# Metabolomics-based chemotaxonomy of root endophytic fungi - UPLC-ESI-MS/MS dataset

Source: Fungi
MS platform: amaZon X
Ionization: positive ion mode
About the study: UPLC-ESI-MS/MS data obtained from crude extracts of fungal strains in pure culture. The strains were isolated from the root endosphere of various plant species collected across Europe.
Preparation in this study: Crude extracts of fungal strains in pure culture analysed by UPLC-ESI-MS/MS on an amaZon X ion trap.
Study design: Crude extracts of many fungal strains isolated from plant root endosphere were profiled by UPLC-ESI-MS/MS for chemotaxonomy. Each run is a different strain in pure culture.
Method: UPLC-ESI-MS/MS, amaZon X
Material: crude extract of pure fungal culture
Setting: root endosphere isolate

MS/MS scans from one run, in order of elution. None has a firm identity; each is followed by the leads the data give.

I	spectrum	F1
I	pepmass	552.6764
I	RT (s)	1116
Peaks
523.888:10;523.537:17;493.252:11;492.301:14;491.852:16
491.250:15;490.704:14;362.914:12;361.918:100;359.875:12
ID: Likely inorganic or metal-containing ion.

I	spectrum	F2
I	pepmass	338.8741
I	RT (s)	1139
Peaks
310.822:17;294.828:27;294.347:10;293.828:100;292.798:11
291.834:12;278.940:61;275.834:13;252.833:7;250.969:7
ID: Likely inorganic or metal-containing ion.

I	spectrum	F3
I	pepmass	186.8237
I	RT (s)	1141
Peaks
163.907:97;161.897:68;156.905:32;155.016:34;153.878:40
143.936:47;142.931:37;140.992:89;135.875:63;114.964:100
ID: Likely inorganic or metal-containing ion.

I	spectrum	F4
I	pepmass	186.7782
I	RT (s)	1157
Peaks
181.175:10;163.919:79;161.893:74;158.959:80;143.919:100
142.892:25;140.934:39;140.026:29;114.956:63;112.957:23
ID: Likely inorganic or metal-containing ion.
